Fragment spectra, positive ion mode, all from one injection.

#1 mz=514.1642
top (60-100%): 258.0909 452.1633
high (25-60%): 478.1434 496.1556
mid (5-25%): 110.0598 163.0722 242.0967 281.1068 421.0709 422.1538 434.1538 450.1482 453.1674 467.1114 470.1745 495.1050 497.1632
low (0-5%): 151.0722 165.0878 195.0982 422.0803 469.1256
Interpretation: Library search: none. Formula candidates: C28H29NNaO5S+ (score 0.38, explains 86%). Precursor loses 2 H2O to 478.1434, CO2 to 470.1745, CH2O2 + H2O to 450.1482. By mass alone: 110.0598 C6H8NO+. Elutes at 236 s.

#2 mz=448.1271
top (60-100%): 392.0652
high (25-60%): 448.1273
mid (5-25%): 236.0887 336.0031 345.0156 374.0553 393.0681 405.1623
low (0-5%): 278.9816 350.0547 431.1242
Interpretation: Reads as metal adduct ion. Estimated probability 0.50. Elutes at 238 s.

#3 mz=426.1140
top (60-100%): 426.1143 [C20H21NNaO8+ (precursor)]
high (25-60%): 380.1094 [C19H19NNaO6+ (loss of CH2O2)]
mid (5-25%): 257.0415 [C12H10NaO5+ (loss of C8H11NO3)] 327.0942 [C14H17NO8+•] 408.1045 [C20H19NNaO7+ (loss of H2O)]
low (0-5%): 86.0962 [C5H12N+] 139.0317 192.0630 [C8H11NNaO3+] 221.1284 222.0734 [C9H13NNaO4+] 267.1332 295.1279 305.0638 [C15H13O7+ (loss of C5H8NNaO)] 323.0152 [C15H8NaO7+ (loss of C5H13NO)] 364.1149 [C19H19NNaO5+ (loss of CH2O3)] 381.1124 385.1989 391.0480
Interpretation: Likely formula C20H21NO8 ([M+Na]+, ion C20H21NNaO8+). This ion alone may not settle the call. Estimated probability 0.86. Elutes at 241 s.

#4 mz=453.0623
top (60-100%): 287.0693 [C19H11O3+ (loss of C4H6O5S)] 315.0641 [C20H11O4+ (loss of C3H6O4S)] 435.0517 [C23H15O7S+ (loss of H2O)]
high (25-60%): 316.0710 [C20H12O4+•] 371.0357
mid (5-25%): 162.0214 259.0959 286.0615 [C19H10O3+•] 288.0749 314.0566 317.0757 333.0751 [C20H13O5+ (loss of C3H4O3S)] 343.0409 [C21H11O3S+ (loss of C2H6O5)] 372.0390 389.0462 [C22H13O5S+ (loss of CH2O2 + H2O)] 399.0308 417.0414 [C23H13O6S+ (loss of 2 H2O)] 436.0546 453.0657 [C23H17O8S+ (precursor)]
low (0-5%): 86.0598
Interpretation: Likely formula C23H16O8S ([M+H]+, ion C23H17O8S+). Estimated probability 0.78. Elutes at 234 s.

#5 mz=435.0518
top (60-100%): 316.0717 [C20H12O4+•]
high (25-60%): 435.0517 [C23H15O7S+ (precursor)]
mid (5-25%): 287.0693 [C19H11O3+ (loss of C4H4O4S)] 315.0642 [C20H11O4+ (loss of C3H4O3S)] 317.0752 329.0254 347.0359 [C20H11O4S+ (loss of C3H4O3)] 371.0358 399.0305
Interpretation: Tentative composition C23H15O7S+. This ion alone may not settle the call. Estimated probability 0.76. Elutes at 233 s.

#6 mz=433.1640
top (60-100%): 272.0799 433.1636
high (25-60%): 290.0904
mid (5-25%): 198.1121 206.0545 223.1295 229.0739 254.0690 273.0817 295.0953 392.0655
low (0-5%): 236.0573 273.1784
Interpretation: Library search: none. Formula: undetermined. Elutes at 238 s.

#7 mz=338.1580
top (60-100%): 171.0647 [C8H11O4+ (loss of C9H13NO2)] 338.1589 [C17H24NO6+ (precursor)]
high (25-60%): 153.0542 [C8H9O3+ (loss of C9H15NO3)] 156.1015 [C8H14NO2+ (loss of C9H10O4)] 168.1014 [C9H14NO2+ (loss of C8H10O4)] 177.0541 [C10H9O3+ (loss of C7H15NO3)] 191.0548 [C7H11O6+ (loss of C10H13N)] 231.0645 321.0594
mid (5-25%): 69.0334 [C4H5O+] 111.0074 [C5H3O3+] 111.0437 [C6H7O2+] 120.0805 [C8H10N+] 127.0386 [C6H7O3+] 138.0910 [C8H12NO+] 145.0280 [C9H5O2+ (loss of C8H19NO4)] 146.0596 [C9H8NO+ (loss of C8H16O5)] 161.0957 [C11H13O+ (loss of C6H11NO5)] 179.1060 [C11H15O2+ (loss of C6H9NO4)] 215.1269 [C11H19O4+ (loss of C6H5NO2)] 277.0699 294.1330 [C15H20NO5+ (loss of C2H4O)] 303.0490 320.1495 [C17H22NO5+ (loss of H2O)]
low (0-5%): 129.0544 [C6H9O3+] 132.0417 139.0386 [C7H7O3+ (loss of C10H17NO3)] 210.1122 [C11H16NO3+ (loss of C6H8O3)] 301.1424 319.1527 322.0626
Interpretation: Tentative composition C17H24NO6+. This scan alone may not settle the call. Estimated probability 0.75. Elutes at 234 s.

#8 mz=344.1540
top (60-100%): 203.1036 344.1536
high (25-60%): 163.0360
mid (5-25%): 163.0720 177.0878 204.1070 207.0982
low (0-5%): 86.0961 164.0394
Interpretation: Tentative composition C18H24NaO5+. What was isolated is the M+1 isotope of that ion. Estimated probability 0.68. Elutes at 233 s.

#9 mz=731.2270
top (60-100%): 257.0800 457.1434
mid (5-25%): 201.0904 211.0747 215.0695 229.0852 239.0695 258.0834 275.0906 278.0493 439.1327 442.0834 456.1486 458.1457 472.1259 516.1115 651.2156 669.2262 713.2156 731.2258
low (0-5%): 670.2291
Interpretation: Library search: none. Formula candidates: C34H39N2O16+ (score 0.78, explains 97%). Assuming C34H39N2O16+: peaks explained: 713.2156 C34H37N2O15+, 669.2262 C33H37N2O13+, 651.2156 C33H35N2O12+, 516.1115 C24H22NO12+, 456.1486 C20H26NO11+, 439.1327 C19H23N2O10+, 278.0493 C9H12NO9+, 275.0906 C15H15O5+, 257.0800 C15H13O4+, 239.0695 C15H11O3+, 229.0852 C14H13O3+, 215.0695 C13H11O3+, 211.0747 C14H11O2+, 201.0904 C13H13O2+. Precursor loses H2O to 713.2156. Elutes at 236 s.

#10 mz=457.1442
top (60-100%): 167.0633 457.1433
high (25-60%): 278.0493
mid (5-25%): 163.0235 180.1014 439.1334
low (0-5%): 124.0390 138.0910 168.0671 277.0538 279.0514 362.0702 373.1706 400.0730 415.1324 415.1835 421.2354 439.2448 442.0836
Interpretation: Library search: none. Formula: undetermined. Precursor loses H2O to 439.1334. By mass alone: 124.0390 C6H6NO2+. Elutes at 238 s.

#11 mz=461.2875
top (60-100%): 425.2671 [C27H37O4+ (loss of 2 H2O)]
high (25-60%): 399.1213 407.2566 [C27H35O3+ (loss of 3 H2O)] 443.1113 443.2776 [C27H39O5+ (loss of H2O)] 461.2892 [C27H41O6+ (precursor)]
mid (5-25%): 85.0629 113.0574 121.0625 123.0781 173.0956 [C12H13O+] 198.1120 235.0593 [C12H11O5+] 247.0593 [C13H11O5+] 283.1666 293.1891 311.1995 [C21H27O2+ (loss of C6H14O4)] 313.2150 [C21H29O2+ (loss of C6H12O4)] 329.2101 [C21H29O3+ (loss of C6H12O3)] 337.2151 342.0937 357.2048 [C22H29O4+ (loss of C5H12O2)] 389.2465 [C27H33O2+ (loss of H8O4)] 400.1246 408.2601 411.0846 424.2550 426.2705 442.2662 444.1151 444.2806
low (0-5%): 159.1163 [C12H15+] 179.0697 [C10H11O3+] 179.1059 [C11H15O2+] 265.1578 381.2406 [C25H33O3+ (loss of C2H8O3)]
Interpretation: Likely formula C27H40O6 ([M+H]+, ion C27H41O6+). Estimated probability 0.76. Elutes at 240 s.

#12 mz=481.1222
top (60-100%): 418.0908 [C23H16NO7+ (loss of CH5NO2)]
high (25-60%): 372.0855 [C22H14NO5+ (loss of C2H7NO4)]
mid (5-25%): 235.0595 [C12H11O5+] 247.0595 [C13H11O5+] 272.0912 [C15H14NO4+] 344.0907 [C21H14NO4+ (loss of C3H7NO5)] 356.0906 [C22H14NO4+ (loss of C2H7NO5)] 373.0890 400.0801 [C23H14NO6+ (loss of CH7NO3)] 419.0942 464.0895 467.0746
low (0-5%): 151.0386 [C8H7O3+]
Interpretation: Tentative composition C24H21N2O9+. This ion alone may not settle the call. Estimated probability 0.89. Elutes at 243 s.

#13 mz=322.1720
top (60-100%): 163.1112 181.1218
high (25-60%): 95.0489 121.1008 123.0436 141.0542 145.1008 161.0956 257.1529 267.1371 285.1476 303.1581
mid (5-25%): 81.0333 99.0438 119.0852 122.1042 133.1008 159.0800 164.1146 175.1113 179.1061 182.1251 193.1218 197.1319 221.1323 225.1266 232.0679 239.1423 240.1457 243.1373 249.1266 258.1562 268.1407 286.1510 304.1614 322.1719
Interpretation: Likely formula C18H24O5 ([M+H]+, ion C18H25O5+). What was isolated is the M+1 isotope of that ion. Estimated probability 0.81. Elutes at 230 s.

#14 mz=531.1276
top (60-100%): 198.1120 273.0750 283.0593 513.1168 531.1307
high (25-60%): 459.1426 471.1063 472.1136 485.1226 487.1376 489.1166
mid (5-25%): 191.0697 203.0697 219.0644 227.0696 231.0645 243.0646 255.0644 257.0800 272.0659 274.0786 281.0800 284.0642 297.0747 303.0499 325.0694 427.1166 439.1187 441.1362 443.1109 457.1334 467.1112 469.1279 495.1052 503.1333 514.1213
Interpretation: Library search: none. Formula candidates: C30H19N4O6+ (score 0.26, explains 97%); C26H25N2NaO7P+ (score 0.22, explains 100%). Precursor loses H2O to 513.1168, C2H2O to 489.1166, CO2 to 487.1376, CH2O2 to 485.1226. Elutes at 243 s.

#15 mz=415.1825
top (60-100%): 163.0235 [C5H7O6+]
high (25-60%): 331.1616 [C16H24N2NaO4+ (loss of C4H4O2)] 373.1716 [C18H26N2NaO5+ (loss of C2H2O)]
mid (5-25%): 218.0782 [C10H13NNaO3+ (loss of C10H15NO3)] 220.0938 [C10H15NNaO3+ (loss of C10H13NO3)] 330.1537 415.1841 [C20H28N2NaO6+ (precursor)]
low (0-5%): 203.0908 [C9H15O5+] 374.1734
Interpretation: Tentative composition C20H28N2NaO6+. This ion alone may not settle the call. Estimated probability 0.73. Elutes at 237 s.

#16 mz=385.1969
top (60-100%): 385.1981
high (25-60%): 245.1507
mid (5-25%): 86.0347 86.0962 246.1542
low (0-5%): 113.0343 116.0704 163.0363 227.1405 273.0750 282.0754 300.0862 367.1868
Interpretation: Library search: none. Formula candidates: C19H25N6O3+ (score 0.77, explains 68%). If right, neutral C19H24N6O3, [M+H]+. Assuming C19H25N6O3+: main product ions: 367.1868 C19H23N6O2+, 245.1507 C12H17N6+, 116.0704 C5H10NO2+, 113.0343 C4H5N2O2+, 86.0962 C5H12N+. Elutes at 245 s.

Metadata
Organism: Alternaria
Mass spectrometer: Q Exactive
Study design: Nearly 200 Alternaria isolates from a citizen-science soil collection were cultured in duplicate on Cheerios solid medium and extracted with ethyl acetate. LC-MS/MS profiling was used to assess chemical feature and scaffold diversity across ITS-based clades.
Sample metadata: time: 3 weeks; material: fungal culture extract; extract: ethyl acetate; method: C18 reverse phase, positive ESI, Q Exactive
Dataset: Chemical and Genetic Fungal Diversity
Repository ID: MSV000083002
